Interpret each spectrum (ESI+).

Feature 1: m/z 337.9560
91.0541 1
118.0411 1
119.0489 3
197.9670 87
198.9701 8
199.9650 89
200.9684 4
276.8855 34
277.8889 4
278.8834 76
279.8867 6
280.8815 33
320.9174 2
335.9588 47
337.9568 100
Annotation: Likely inorganic or metal-containing ion. Estimated probability 0.80. RT = 158 s

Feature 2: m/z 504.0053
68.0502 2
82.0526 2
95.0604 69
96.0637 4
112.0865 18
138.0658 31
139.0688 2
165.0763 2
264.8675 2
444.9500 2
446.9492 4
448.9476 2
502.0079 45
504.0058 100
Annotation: By mass alone: 138.0658 C6H8N3O+, 112.0865 C5H10N3+, 95.0604 C5H7N2+. RT = 249 s

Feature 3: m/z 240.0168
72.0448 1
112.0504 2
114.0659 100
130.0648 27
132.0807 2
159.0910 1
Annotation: Not annotated. RT = 246 s

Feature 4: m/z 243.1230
72.0445 2
112.0502 1
114.0660 100 C4H8N3O+
115.0687 5
130.0649 28 C9H8N+
131.0684 3
132.0807 1
159.0912 2
243.1234 45 C13H15N4O+ (precursor)
Annotation: Best ion formula, uncertain: C13H15N4O+. Estimated probability 0.53. RT = 206 s

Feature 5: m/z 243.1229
72.0444 1
86.0712 1
112.0501 1
114.0659 100 C4H8N3O+
115.0685 5
130.0647 29 C9H8N+
131.0682 2
132.0802 2
159.0910 2
243.1235 43 C13H15N4O+ (precursor)
Annotation: Best ion formula, uncertain: C13H15N4O+. Estimated probability 0.53. RT = 209 s

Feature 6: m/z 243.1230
69.0451 2
99.0426 3
112.0506 4
114.0659 100 C4H8N3O+
115.0688 5
130.0650 31 C9H8N+
131.0681 2
132.0809 4 C9H10N+
159.0912 6 C10H11N2+
243.1234 55 C13H15N4O+ (precursor)
Annotation: Best ion formula, uncertain: C13H15N4O+. Estimated probability 0.53. RT = 156 s

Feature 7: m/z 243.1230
69.0449 3
99.0430 2
112.0502 3
114.0661 100 C4H8N3O+
115.0685 4
130.0649 29 C9H8N+
131.0680 3
132.0809 4 C9H10N+
159.0916 6 C10H11N2+
243.1236 56 C13H15N4O+ (precursor)
Annotation: Best ion formula, uncertain: C13H15N4O+. Estimated probability 0.53. RT = 155 s

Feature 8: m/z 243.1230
72.0446 1
86.0714 1
112.0504 2
114.0660 100 C4H8N3O+
114.1471 1
115.0687 5
130.0648 29 C9H8N+
131.0682 3
132.0803 2
159.0911 2
243.1235 50 C13H15N4O+ (precursor)
Annotation: Best ion formula, uncertain: C13H15N4O+. Estimated probability 0.53. RT = 228 s

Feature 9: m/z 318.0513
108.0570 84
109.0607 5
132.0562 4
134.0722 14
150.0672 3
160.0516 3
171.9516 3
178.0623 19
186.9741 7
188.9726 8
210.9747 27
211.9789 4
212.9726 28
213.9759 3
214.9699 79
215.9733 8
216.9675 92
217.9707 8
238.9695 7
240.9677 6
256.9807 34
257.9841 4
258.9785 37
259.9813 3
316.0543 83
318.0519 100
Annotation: Likely inorganic or metal-containing ion. Estimated probability 0.80. RT = 242 s

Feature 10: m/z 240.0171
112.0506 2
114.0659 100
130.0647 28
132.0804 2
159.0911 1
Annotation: Unknown. RT = 249 s

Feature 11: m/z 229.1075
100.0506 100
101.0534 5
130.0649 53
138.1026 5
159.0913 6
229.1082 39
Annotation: Formula candidates: C12H13N4O+ (91% of fragment height). By mass alone: 159.0913 C10H11N2+, 138.1026 C7H12N3+, 130.0649 C9H8N+, 100.0506 C3H6N3O+. RT = 125 s

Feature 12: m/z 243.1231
72.0445 1
86.0714 1
112.0505 1
114.0660 100 C4H8N3O+
115.0688 6
130.0648 28 C9H8N+
131.0679 4
132.0804 2
159.0911 1
243.1235 41 C13H15N4O+ (precursor)
Annotation: Best ion formula, uncertain: C13H15N4O+. Estimated probability 0.53. RT = 208 s

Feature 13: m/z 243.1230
72.0447 2
86.0715 1
112.0504 2
114.0660 100 C4H8N3O+
114.1471 1
115.0688 5
130.0648 29 C9H8N+
131.0682 3
132.0804 2
159.0914 2
243.1235 54 C13H15N4O+ (precursor)
Annotation: Best ion formula, uncertain: C13H15N4O+. Estimated probability 0.53. RT = 231 s

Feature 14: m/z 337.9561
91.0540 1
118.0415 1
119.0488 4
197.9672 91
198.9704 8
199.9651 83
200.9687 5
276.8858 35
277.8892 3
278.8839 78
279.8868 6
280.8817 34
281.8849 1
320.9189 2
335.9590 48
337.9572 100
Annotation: Likely inorganic or metal-containing ion. Estimated probability 0.80. RT = 155 s

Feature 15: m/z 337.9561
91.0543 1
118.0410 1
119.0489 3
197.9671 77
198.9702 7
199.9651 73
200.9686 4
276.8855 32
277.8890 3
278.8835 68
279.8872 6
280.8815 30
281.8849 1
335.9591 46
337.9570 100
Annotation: Likely inorganic or metal-containing ion. Estimated probability 0.80. RT = 125 s

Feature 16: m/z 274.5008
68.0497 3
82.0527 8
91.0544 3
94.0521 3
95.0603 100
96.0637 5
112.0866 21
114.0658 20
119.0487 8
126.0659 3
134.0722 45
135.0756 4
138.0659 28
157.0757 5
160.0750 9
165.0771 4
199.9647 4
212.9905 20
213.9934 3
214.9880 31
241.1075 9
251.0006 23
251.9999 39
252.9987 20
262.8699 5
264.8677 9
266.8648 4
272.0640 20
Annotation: Unassigned. RT = 251 s

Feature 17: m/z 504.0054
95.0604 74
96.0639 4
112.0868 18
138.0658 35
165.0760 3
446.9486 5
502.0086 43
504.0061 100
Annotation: By mass alone: 138.0658 C6H8N3O+, 112.0868 C5H10N3+, 95.0604 C5H7N2+. RT = 248 s

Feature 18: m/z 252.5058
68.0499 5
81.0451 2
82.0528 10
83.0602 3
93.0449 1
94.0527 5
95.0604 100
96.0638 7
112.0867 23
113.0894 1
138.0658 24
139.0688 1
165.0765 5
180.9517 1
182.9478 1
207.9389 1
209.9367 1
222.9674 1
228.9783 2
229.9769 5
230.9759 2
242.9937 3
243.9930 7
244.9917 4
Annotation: Unknown. RT = 249 s

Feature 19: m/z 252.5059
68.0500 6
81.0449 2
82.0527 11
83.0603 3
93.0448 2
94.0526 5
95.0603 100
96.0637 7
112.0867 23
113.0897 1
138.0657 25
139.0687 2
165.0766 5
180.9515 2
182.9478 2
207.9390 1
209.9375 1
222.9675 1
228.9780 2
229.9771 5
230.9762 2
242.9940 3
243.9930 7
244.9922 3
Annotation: Unknown. RT = 250 s

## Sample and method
Organism or sample type: Verongula (sponge)
Preparation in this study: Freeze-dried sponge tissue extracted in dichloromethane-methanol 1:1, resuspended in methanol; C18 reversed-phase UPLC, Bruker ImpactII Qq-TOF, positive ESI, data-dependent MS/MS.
Setting: Florida Keys
Method: C18 reversed phase, positive ESI, Bruker ImpactII Qq-TOF
Extract: dichloromethane-methanol (1:1)
Material: frozen sponge tissue
Title: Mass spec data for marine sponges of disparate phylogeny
